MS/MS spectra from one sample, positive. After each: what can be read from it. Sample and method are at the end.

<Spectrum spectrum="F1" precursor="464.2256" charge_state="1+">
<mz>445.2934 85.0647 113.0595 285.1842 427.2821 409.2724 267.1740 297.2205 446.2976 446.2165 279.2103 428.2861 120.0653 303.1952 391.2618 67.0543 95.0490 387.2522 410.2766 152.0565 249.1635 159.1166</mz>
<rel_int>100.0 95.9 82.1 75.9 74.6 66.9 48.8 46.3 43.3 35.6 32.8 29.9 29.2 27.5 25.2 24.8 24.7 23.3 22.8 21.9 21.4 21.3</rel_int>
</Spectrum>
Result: Low-mass fragments fit 159.1166 C12H15+, 120.0653 C4H10NO3+, 113.0595 C6H9O2+, 95.0490 C6H7O+, 85.0647 C5H9O+, 67.0543 C5H7+. No confident formula. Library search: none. RT 4.3 min.

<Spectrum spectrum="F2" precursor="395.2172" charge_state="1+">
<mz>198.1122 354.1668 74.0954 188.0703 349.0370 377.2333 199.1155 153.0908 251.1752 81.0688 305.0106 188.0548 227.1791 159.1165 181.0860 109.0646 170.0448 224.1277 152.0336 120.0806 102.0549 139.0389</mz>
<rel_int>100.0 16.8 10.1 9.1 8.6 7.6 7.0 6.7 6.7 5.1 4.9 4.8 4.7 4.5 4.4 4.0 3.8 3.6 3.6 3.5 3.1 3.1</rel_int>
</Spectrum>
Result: Ion formula probably C20H31N2O6+. RT 4.3 min.
Assigned peaks: 74.0954 C4H12N+ | 81.0688 C6H9+ | 153.0908 C9H13O2+ | 159.1165 C12H15+ | 181.0860 C10H13O3+ | 188.0548 C7H10NO5+ | 188.0703 C11H10NO2+ | 198.1122 C10H16NO3+ | 227.1791 C17H23+ | 251.1752 C14H23N2O2+

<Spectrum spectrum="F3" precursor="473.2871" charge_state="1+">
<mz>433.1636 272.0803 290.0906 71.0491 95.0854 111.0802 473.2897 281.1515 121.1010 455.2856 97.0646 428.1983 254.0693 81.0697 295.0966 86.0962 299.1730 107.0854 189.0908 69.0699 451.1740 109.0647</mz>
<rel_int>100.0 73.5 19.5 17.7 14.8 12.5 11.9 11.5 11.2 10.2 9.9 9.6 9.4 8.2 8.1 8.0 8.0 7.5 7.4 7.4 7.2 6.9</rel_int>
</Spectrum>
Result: Ion formula probably C28H41O6+. A better scan would help confirm this. Some main peaks are unassigned, so the spectrum may be mixed. RT 4.3 min.

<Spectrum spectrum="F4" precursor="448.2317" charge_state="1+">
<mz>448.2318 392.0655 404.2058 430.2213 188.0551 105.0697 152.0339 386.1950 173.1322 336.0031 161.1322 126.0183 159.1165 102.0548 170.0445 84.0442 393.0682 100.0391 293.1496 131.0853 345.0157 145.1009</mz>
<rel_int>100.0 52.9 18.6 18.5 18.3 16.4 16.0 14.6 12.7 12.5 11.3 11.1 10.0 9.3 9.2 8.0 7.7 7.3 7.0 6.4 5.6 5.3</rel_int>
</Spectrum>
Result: Ion formula probably C24H34NO7+. RT 4.3 min.
Assigned peaks: 84.0442 C4H6NO+ | 100.0391 C4H6NO2+ | 102.0548 C4H8NO2+ | 105.0697 C8H9+ | 126.0183 C5H4NO3+ | 131.0853 C10H11+ | 145.1009 C11H13+ | 152.0339 C7H6NO3+ | 159.1165 C12H15+ | 161.1322 C12H17+ | 170.0445 C7H8NO4+ | 173.1322 C13H17+ | 188.0551 C7H10NO5+ | 386.1950 C22H28NO5+ (loss of C2H6O2) | 404.2058 C22H30NO6+ (loss of C2H4O) | 430.2213 C24H32NO6+ (loss of H2O) | 448.2318 C24H34NO7+ precursor

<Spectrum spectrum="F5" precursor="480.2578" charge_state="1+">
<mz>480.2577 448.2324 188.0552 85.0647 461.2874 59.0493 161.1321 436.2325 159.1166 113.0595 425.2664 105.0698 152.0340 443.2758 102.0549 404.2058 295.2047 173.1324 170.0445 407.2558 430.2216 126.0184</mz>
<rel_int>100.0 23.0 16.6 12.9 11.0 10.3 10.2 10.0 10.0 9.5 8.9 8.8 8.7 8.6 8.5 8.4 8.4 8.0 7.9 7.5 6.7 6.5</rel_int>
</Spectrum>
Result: Ion formula probably C25H38NO8+. RT 4.3 min.
Assigned peaks: 59.0493 C3H7O+ | 85.0647 C5H9O+ | 102.0549 C4H8NO2+ | 105.0698 C8H9+ | 113.0595 C6H9O2+ | 126.0184 C5H4NO3+ | 152.0340 C7H6NO3+ | 159.1166 C12H15+ | 161.1321 C12H17+ | 170.0445 C7H8NO4+ | 173.1324 C13H17+ | 188.0552 C7H10NO5+ | 295.2047 C21H27O+ | 404.2058 C22H30NO6+ (loss of C3H8O2) | 430.2216 C24H32NO6+ (loss of CH6O2) | 436.2325 C23H34NO7+ (loss of C2H4O) | 448.2324 C24H34NO7+ (loss of CH4O) | 480.2577 C25H38NO8+ precursor

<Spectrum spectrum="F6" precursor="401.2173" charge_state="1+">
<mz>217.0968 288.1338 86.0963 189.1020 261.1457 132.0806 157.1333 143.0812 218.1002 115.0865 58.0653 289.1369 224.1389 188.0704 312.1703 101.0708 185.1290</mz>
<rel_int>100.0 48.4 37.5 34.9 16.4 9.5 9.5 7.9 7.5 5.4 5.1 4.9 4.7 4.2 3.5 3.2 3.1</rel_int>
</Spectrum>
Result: Tentatively CC(C)CC1NC(=O)C(C)NC(=O)CNC(=O)C(=Cc2ccccc2)N(C)C1=O or a related isomer (C21H28N4O4, [M+H]+). Likely class: Carboxylic acids and derivatives. RT 4.3 min.
Assigned peaks: 58.0653 C3H8N+ | 86.0963 C5H12N+ | 115.0865 C5H11N2O+ | 132.0806 C9H10N+ | 143.0812 C6H11N2O2+ | 157.1333 C8H17N2O+ | 188.0704 C11H10NO2+ | 189.1020 C11H13N2O+ | 217.0968 C12H13N2O2+ | 224.1389 C11H18N3O2+ | 288.1338 C15H18N3O3+
Chance of each structure for C21H28N4O4 [M+H]+: 0.22 CC(C)CC1NC(=O)C(C)NC(=O)CNC(=O)C(=Cc2ccccc2)N(C)C1=O | 0.03 CCC(C)C1NC(=O)C(C)NC(=O)CNC(=O)C(=Cc2ccccc2)N(C)C1=O (in silico) | 0.75 not listed

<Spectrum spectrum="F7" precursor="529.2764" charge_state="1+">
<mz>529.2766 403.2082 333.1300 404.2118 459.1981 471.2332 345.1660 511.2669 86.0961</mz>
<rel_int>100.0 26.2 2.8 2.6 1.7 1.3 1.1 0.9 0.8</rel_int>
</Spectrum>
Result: C28H42NaO8+; most likely C28H42O8 as [M+Na]+. No structure assigned. RT 4.3 min.
Assigned peaks: 333.1300 C16H22NaO6+ | 345.1660 C18H26NaO5+ | 403.2082 C21H32NaO6+ | 459.1981 C23H32NaO8+ (loss of C5H10) | 471.2332 C25H36NaO7+ (loss of C3H6O) | 529.2766 C28H42NaO8+ precursor

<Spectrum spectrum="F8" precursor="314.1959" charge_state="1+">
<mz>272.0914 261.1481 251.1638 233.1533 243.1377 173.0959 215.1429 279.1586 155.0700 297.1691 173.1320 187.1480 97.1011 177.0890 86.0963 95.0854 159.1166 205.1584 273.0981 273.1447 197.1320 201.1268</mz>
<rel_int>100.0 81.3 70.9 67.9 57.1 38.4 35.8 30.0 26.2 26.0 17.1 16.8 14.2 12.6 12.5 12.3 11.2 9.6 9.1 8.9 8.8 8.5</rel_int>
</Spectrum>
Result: C16H28NO5+; most likely C16H24O5 as [M+NH4]+. No structure assigned. RT 4.3 min.
Assigned peaks: 95.0854 C7H11+ | 97.1011 C7H13+ | 155.0700 C8H11O3+ | 159.1166 C12H15+ | 173.1320 C13H17+ | 187.1480 C14H19+ | 197.1320 C15H17+ | 201.1268 C14H17O+ | 205.1584 C14H21O+ | 215.1429 C15H19O+ (loss of CH9NO4) | 233.1533 C15H21O2+ (loss of CH7NO3) | 243.1377 C16H19O2+ (loss of H9NO3) | 251.1638 C15H23O3+ (loss of CH5NO2) | 261.1481 C16H21O3+ (loss of 2 H2O + NH3) | 279.1586 C16H23O4+ (loss of H2O + NH3) | 297.1691 C16H25O5+ (loss of NH3)

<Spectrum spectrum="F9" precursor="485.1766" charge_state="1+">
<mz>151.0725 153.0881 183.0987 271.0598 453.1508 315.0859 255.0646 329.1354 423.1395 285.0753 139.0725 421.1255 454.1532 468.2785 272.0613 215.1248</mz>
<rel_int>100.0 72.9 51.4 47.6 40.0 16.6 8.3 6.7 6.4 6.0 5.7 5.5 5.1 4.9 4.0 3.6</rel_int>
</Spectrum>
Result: Mass differences fit CH4O to 453.1508. Formula candidates: C24H30NaO9+ (82% of fragment height). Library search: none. RT 4.3 min.

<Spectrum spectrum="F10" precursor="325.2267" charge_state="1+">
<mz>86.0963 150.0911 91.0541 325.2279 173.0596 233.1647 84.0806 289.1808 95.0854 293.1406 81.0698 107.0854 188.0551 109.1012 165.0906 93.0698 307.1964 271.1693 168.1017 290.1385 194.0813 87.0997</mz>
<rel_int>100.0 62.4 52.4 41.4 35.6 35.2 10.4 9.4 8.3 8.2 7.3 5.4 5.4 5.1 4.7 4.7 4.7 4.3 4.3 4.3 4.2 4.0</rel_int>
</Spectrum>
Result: Likely Denatonium, CC[N+](CC)(CC(=O)Nc1c(C)cccc1C)Cc1ccccc1 (C21H29N2O, [M]+). RT 4.3 min.
Assigned peaks: 81.0698 C6H9+ | 84.0806 C5H10N+ | 86.0963 C5H12N+ | 91.0541 C7H7+ benzyl/tropylium | 93.0698 C7H9+ from *Cc1ccccc1 | 95.0854 C7H11+ | 107.0854 C8H11+ from *c1c(C)cccc1C | 109.1012 C8H13+ | 150.0911 C9H12NO+ from *C(=O)Nc1c(C)cccc1C | 233.1647 C14H21N2O+ (loss of C7H8) | 325.2279 C21H29N2O+ precursor
Chance of each structure for C21H29N2O [M]+: 0.75 Denatonium, CC[N+](CC)(CC(=O)Nc1c(C)cccc1C)Cc1ccccc1 | 0.25 not listed

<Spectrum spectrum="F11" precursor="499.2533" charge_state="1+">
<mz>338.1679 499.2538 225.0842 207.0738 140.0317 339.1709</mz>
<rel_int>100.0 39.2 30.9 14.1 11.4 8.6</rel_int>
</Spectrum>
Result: Ion formula probably C24H36N4NaO6+. RT 4.3 min.
Assigned peaks: 140.0317 C4H7NNaO3+ | 207.0738 C8H12N2NaO3+ | 225.0842 C8H14N2NaO4+ | 338.1679 C14H25N3NaO5+ | 499.2538 C24H36N4NaO6+ precursor

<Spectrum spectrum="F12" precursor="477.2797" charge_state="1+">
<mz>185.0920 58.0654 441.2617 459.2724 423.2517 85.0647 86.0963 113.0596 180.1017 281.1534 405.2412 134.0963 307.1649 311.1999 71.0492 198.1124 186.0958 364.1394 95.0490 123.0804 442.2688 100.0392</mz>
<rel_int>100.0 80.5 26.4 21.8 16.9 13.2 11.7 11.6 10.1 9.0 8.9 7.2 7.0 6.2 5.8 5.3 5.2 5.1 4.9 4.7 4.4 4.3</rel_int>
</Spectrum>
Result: Formula candidates: C22H41N2O9+ (63% of fragment height). Top candidate: [M+H]+ of C22H40N2O9. Assuming C22H41N2O9+: fragments: 311.1999 C21H27O2+, 198.1124 C10H16NO3+, 185.0920 C8H13N2O3+, 180.1017 C10H14NO2+, 134.0963 C9H12N+, 123.0804 C8H11O+, 113.0596 C6H9O2+, 100.0392 C4H6NO2+, 95.0490 C6H7O+, 86.0963 C5H12N+, 85.0647 C5H9O+, 71.0492 C4H7O+, 58.0654 C3H8N+. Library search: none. RT 4.3 min.

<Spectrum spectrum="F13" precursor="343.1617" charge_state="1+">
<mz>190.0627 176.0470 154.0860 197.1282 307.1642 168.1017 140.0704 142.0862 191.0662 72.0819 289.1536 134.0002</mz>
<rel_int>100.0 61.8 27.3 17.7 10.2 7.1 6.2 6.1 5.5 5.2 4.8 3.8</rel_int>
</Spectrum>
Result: Ion formula probably C17H24N2NaO4+. A better scan would help confirm this. RT 4.4 min.
Assigned peaks: 140.0704 C7H10NO2+ | 142.0862 C7H12NO2+ | 154.0860 C8H12NO2+ | 168.1017 C9H14NO2+ | 190.0627 C11H10O3+• | 197.1282 C10H17N2O2+ | 289.1536 C16H21N2O3+ (loss of CH3NaO) | 307.1642 C16H23N2O4+ (loss of CHNa)

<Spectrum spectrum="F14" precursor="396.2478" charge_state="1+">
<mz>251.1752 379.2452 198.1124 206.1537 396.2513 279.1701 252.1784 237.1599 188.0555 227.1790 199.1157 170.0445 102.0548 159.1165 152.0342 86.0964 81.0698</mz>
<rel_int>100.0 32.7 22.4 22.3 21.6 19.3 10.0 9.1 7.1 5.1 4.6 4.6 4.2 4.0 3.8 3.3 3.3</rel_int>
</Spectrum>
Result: Ion formula probably C20H34N3O5+. RT 4.4 min.
Assigned peaks: 102.0548 C4H8NO2+ | 170.0445 C7H8NO4+ | 188.0555 C7H10NO5+ | 198.1124 C10H16NO3+ | 206.1537 C13H20NO+ | 227.1790 C17H23+ | 237.1599 C13H21N2O2+ | 251.1752 C14H23N2O2+ | 279.1701 C15H23N2O3+ | 379.2452 C20H33N3O4+• | 396.2513 C20H34N3O5+ precursor

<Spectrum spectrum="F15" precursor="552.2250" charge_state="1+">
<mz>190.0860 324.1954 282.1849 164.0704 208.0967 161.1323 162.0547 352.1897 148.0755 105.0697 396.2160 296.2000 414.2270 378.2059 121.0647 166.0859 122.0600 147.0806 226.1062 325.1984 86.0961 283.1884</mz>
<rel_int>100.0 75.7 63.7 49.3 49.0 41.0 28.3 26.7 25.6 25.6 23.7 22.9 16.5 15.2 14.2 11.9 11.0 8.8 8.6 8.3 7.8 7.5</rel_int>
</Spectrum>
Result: Formula candidates: C27H38NO9S+ (100% of fragment height). Assuming C27H38NO9S+: fragment formulas: 414.2270 C24H32NO5+, 396.2160 C24H30NO4+, 378.2059 C24H28NO3+, 352.1897 C22H26NO3+, 324.1954 C21H26NO2+, 296.2000 C20H26NO+, 282.1849 C19H24NO+, 226.1062 C11H16NO4+, 208.0967 C11H14NO3+, 190.0860 C11H12NO2+, 166.0859 C9H12NO2+, 164.0704 C9H10NO2+, 162.0547 C9H8NO2+, 161.1323 C12H17+, 148.0755 C9H10NO+, 147.0806 C10H11O+, 122.0600 C7H8NO+, 121.0647 C8H9O+, 105.0697 C8H9+, 86.0961 C5H12N+. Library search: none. RT 4.4 min.

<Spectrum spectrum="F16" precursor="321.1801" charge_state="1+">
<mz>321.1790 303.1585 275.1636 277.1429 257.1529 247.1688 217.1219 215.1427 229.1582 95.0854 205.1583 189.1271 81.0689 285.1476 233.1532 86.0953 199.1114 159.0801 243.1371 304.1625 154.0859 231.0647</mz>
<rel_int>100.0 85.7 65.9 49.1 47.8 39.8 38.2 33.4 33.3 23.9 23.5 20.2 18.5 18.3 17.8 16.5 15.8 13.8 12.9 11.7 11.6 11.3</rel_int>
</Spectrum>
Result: Ion formula probably C17H25N2O4+. A better scan would help confirm this. RT 4.4 min.
Assigned peaks: 81.0689 C6H9+ | 86.0953 C5H12N+ | 95.0854 C7H11+ | 154.0859 C8H12NO2+ | 159.0801 C11H11O+ | 189.1271 C13H17O+ | 199.1114 C14H15O+ | 205.1583 C14H21O+ | 215.1427 C15H19O+ | 217.1219 C14H17O2+ | 229.1582 C16H21O+ (loss of CH4N2O3) | 233.1532 C15H21O2+ (loss of C2H4N2O2) | 243.1371 C16H19O2+ (loss of CH6N2O2) | 247.1688 C16H23O2+ (loss of CH2N2O2) | 277.1429 C16H21O4+ (loss of CH4N2) | 321.1790 C17H25N2O4+ precursor

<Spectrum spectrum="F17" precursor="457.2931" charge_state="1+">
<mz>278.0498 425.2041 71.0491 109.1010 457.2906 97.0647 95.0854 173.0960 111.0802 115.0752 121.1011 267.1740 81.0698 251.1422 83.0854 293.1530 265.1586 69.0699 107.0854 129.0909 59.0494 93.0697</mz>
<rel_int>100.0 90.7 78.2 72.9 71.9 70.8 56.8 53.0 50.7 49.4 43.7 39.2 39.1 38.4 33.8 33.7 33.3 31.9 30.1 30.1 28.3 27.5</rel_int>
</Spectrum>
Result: Low-mass fragments fit 129.0909 C7H13O2+, 121.1011 C9H13+, 115.0752 C6H11O2+, 111.0802 C7H11O+, 109.1010 C8H13+, 107.0854 C8H11+, 97.0647 C6H9O+, 95.0854 C7H11+, 93.0697 C7H9+, 83.0854 C6H11+, 81.0698 C6H9+, 71.0491 C4H7O+, 69.0699 C5H9+, 59.0494 C3H7O+. No confident formula. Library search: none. RT 4.4 min.

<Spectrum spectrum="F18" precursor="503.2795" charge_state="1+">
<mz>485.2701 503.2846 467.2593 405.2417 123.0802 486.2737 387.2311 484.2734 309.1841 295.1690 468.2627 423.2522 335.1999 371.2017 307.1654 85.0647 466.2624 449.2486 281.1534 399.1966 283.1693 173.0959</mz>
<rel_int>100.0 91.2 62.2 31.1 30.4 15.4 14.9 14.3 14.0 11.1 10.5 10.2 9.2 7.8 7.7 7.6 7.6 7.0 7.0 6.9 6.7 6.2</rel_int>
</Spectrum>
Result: Mass differences fit H2O to 485.2701, 2 H2O to 467.2593. Low-mass fragments fit 123.0802 C8H11O+, 85.0647 C5H9O+. No confident formula. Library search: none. RT 4.4 min.

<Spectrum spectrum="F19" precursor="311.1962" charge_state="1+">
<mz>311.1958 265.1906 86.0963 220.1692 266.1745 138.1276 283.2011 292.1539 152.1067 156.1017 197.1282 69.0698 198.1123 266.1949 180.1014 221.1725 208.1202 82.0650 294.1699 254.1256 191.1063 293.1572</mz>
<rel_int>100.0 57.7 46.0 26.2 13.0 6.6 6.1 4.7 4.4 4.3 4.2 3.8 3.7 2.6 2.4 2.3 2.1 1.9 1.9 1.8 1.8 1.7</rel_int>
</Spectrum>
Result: Ion formula probably C16H27N2O4+. A better scan would help confirm this. RT 4.4 min.
Assigned peaks: 69.0698 C5H9+ | 86.0963 C5H12N+ | 138.1276 C9H16N+ | 152.1067 C9H14NO+ | 156.1017 C8H14NO2+ | 180.1014 C10H14NO2+ | 197.1282 C10H17N2O2+ | 198.1123 C10H16NO3+ | 220.1692 C14H22NO+ (loss of C2H5NO3) | 265.1906 C15H25N2O2+ (loss of CH2O2) | 266.1745 C15H24NO3+ (loss of CH3NO) | 283.2011 C15H27N2O3+ (loss of CO) | 311.1958 C16H27N2O4+ precursor

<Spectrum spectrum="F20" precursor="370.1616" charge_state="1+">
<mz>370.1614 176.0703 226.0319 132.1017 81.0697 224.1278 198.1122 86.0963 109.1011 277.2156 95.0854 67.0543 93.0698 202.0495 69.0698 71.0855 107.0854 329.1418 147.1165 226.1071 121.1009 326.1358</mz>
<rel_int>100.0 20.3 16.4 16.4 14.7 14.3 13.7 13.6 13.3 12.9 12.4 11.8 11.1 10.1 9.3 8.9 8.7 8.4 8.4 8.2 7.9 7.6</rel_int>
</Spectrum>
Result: C19H25NNaO5+; most likely C19H25NO5 as [M+Na]+. No structure assigned. This ion alone may not settle the call. RT 4.4 min.
Assigned peaks: 67.0543 C5H7+ | 69.0698 C5H9+ | 71.0855 C5H11+ | 81.0697 C6H9+ | 86.0963 C5H12N+ | 93.0698 C7H9+ | 95.0854 C7H11+ | 107.0854 C8H11+ | 109.1011 C8H13+ | 121.1009 C9H13+ | 132.1017 C6H14NO2+ | 147.1165 C11H15+ | 176.0703 C10H10NO2+ | 198.1122 C10H16NO3+ | 202.0495 C11H8NO3+ | 224.1278 C12H18NO3+ | 226.1071 C11H16NO4+ | 326.1358 C17H21NNaO4+ (loss of C2H4O) | 370.1614 C19H25NNaO5+ precursor

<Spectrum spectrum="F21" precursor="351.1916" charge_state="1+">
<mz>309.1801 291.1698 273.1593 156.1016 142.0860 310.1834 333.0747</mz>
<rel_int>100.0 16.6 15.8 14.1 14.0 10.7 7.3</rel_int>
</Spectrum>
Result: Mass differences fit C2H2O to 309.1801, C2H4O2 to 291.1698. Formula candidates: C18H27N2O5+ (69% of fragment height). Top candidate: [M+H]+ of C18H26N2O5. Assuming C18H27N2O5+: peaks explained: 309.1801 C16H25N2O4+, 291.1698 C16H23N2O3+, 273.1593 C16H21N2O2+, 156.1016 C8H14NO2+, 142.0860 C7H12NO2+. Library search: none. RT 4.4 min.

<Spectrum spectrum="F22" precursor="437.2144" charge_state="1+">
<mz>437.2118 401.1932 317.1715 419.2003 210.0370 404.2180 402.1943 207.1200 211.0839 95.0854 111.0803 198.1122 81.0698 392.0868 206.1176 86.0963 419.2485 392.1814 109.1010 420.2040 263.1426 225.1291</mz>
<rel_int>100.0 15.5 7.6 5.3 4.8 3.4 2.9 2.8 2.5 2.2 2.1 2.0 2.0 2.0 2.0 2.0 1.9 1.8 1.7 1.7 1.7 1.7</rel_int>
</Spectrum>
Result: Mass differences fit 2 H2O to 401.1932. Low-mass fragments fit 111.0803 C7H11O+, 109.1010 C8H13+, 95.0854 C7H11+, 86.0963 C5H12N+, 81.0698 C6H9+. No confident formula. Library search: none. RT 4.4 min.

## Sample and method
Sample origin: Alternaria
Acquired on: Q Exactive
Extract: ethyl acetate
Time: 3 weeks
Method: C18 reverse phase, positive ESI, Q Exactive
Material: fungal culture extract
Data set: Chemical and Genetic Fungal Diversity
